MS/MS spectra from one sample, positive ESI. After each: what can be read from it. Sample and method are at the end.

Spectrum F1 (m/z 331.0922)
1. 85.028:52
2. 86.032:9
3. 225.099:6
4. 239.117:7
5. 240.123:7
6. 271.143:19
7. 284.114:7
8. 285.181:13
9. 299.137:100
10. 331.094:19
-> Tentative composition C19H16NaO4+. Another ion of the same compound would help confirm this. Some main peaks are unassigned, so the spectrum may be mixed.

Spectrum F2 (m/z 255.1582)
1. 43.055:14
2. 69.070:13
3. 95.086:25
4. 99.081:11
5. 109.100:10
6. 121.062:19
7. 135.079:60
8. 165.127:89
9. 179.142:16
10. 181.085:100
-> Likely formula C14H22O4 ([M+H]+, ion C14H23O4+).
Assigned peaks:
181.085: C10H13O3+ loss of C4H10O
179.142: C12H19O+ loss of C2H4O3
165.127: C11H17O+ loss of C3H6O3
109.100: C8H13+ loss of C6H10O4
99.081: C6H11O+ loss of C8H12O3
95.086: C7H11+ loss of C7H12O4
69.070: C5H9+ loss of C9H14O4
43.055: C3H7+

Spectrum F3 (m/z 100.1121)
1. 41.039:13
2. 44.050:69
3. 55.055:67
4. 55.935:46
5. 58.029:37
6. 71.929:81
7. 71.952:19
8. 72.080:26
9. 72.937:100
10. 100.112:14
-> Likely formula C6H13N ([M+H]+, ion C6H14N+). Some main peaks are unassigned, so the spectrum may be mixed.

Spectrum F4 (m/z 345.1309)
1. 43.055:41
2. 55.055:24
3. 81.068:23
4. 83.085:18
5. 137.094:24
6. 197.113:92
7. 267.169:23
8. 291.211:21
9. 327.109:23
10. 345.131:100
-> Tentative composition C17H22NaO6+.

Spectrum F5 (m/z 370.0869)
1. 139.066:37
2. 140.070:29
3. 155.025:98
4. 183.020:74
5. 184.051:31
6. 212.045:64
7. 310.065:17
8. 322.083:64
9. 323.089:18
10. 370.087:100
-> Likely formula C17H20ClNO4S ([M+H]+, ion C17H21ClNO4S+). Likely class: Carboxylic acids and derivatives.
Assigned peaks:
370.087: C17H21ClNO4S+ precursor
322.083: C16H17ClNO4+ loss of CH4S
310.065: C15H17ClNO2S+ loss of C2H4O2
212.045: C10H11ClNO2+ loss of C7H10O2S
184.051: C9H11ClNO+ loss of C8H10O3S
183.020: C9H8ClO2+ loss of C8H13NO2S
155.025: C8H8ClO+
140.070: C7H10NO2+
Structure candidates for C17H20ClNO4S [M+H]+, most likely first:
COC(=O)C(c1ccccc1Cl)N1CCC(SC)C(=CC(=O)O)C1 (in silico): 17%
none of these: 83%

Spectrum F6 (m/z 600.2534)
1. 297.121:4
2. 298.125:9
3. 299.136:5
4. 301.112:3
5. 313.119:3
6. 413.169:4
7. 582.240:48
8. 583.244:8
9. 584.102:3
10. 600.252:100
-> Mass differences fit H2O to 582.240. Candidate ion formulas, none certain: C30H38N3O10+ (82% of fragment height).

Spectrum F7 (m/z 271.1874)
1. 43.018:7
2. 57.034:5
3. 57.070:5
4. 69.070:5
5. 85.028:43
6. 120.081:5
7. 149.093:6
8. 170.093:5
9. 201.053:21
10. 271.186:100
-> By mass alone: 120.081 C8H10N+, 69.070 C5H9+, 57.070 C4H9+, 57.034 C3H5O+, 43.018 C2H3O+.

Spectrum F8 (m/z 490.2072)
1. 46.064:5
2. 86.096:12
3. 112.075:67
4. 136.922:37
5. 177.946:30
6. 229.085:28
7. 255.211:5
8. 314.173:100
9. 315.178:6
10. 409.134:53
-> Mass differences fit C6H8O6 to 314.173. By mass alone: 86.096 C5H12N+, 46.064 C2H8N+.

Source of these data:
Species: Homo sapiens
Acquired on: 6545 Q-TOF LC/MS
Study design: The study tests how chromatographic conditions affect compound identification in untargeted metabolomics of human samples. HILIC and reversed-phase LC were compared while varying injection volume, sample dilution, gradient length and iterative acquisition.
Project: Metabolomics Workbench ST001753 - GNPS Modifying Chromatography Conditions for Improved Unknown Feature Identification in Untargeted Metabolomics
